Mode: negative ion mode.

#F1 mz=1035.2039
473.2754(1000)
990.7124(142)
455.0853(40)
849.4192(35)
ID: Tentative composition C48H43O26-. RT 50.1 min. Energy setting: 35.

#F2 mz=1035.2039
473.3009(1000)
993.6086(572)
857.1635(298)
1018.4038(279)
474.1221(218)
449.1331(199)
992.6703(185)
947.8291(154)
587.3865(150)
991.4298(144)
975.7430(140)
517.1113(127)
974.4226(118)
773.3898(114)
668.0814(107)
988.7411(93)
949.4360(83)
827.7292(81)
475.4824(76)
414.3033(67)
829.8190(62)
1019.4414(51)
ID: Tentative composition C48H43O26-. Some main peaks are unassigned, so the spectrum may be mixed. RT 50.2 min. Energy setting: 35.

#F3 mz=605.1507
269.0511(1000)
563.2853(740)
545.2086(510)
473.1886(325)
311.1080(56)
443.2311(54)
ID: Tentative composition C28H29O15-. This scan alone may not settle the call. Some main peaks are unassigned, so the spectrum may be mixed. RT 50.4 min. Energy setting: 35.

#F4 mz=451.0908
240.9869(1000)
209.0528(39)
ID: Reads as inorganic or metal-containing ion. Confidence 0.65. The spectrum may be mixed. RT 50.5 min. Energy setting: 35.

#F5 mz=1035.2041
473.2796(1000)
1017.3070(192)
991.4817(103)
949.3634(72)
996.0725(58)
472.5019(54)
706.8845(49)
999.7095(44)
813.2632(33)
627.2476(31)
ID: Tentative composition C48H43O26-. This scan alone may not settle the call. RT 50.1 min. Energy setting: 35.

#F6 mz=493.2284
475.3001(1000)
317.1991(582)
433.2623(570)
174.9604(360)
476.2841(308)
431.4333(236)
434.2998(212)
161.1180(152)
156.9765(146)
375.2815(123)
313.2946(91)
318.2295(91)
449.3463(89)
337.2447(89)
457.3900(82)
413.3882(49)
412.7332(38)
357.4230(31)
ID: Tentative composition C22H37O12-. Some main peaks are unassigned, so the spectrum may be mixed. RT 50.5 min. Energy setting: 35.

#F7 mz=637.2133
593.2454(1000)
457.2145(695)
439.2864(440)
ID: Tentative composition C30H37O15-. This scan alone may not settle the call. Some main peaks are unassigned, so the spectrum may be mixed. RT 50.0 min. Energy setting: 35.

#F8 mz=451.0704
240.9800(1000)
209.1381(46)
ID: Reads as inorganic or metal-containing ion. Confidence 0.65. The spectrum may be mixed. RT 50.5 min. Energy setting: 35.

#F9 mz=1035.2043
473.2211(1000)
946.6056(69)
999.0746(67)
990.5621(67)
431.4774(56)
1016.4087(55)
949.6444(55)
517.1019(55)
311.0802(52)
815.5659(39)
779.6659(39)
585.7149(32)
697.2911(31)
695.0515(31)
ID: Tentative composition C48H43O26-. This scan alone may not settle the call. RT 50.0 min. Energy setting: 35.

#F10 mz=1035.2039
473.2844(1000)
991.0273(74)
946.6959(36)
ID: Tentative composition C48H43O26-. RT 50.1 min. Energy setting: 35.

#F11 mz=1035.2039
473.1401(1000) (C31H21O5-)
474.2982(161)
990.9343(45)
ID: Tentative composition C48H43O26-. Confidence 0.82. RT 50.2 min. Energy setting: 35.

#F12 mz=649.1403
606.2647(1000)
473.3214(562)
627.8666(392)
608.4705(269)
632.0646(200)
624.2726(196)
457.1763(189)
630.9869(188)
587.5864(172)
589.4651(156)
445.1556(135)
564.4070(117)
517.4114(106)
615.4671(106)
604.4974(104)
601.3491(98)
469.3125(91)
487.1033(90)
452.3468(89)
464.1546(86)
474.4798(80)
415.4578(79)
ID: Tentative composition C29H29O17-. Some main peaks are unassigned, so the spectrum may be mixed. RT 50.5 min. Energy setting: 35.

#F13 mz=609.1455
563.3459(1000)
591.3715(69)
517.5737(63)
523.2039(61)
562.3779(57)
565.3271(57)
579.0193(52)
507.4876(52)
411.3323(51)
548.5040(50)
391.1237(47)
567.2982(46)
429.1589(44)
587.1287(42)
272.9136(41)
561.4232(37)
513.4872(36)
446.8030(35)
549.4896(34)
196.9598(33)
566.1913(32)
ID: Tentative composition C27H29O16-. Some main peaks are unassigned, so the spectrum may be mixed. RT 50.5 min. Energy setting: 35.

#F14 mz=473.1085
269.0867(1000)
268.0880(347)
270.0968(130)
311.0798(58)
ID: Ranked ion formulas (unconfirmed): C15H27N2O11P2-, score 0.08. RT 50.2 min. Energy setting: 35.

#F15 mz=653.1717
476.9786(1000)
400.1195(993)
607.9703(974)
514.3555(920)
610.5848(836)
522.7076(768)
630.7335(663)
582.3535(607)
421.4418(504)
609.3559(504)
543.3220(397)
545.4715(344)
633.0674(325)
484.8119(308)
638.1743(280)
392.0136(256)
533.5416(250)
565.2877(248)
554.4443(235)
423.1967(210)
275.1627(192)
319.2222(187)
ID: Tentative composition C29H33O17-. Some main peaks are unassigned, so the spectrum may be mixed. RT 50.0 min. Energy setting: 35.

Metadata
Listed for the study as a whole: Petroselinum crispum, blank sample
Acquired on: LTQ-FT (Thermo Fisher Scientific)
Sample metadata: tissue: root; organism: Petroselinum crispum; treatment: cultivation shelf grown, 15N labeled; cultivar: Paramount
Project: LC-MS analysis of parsley
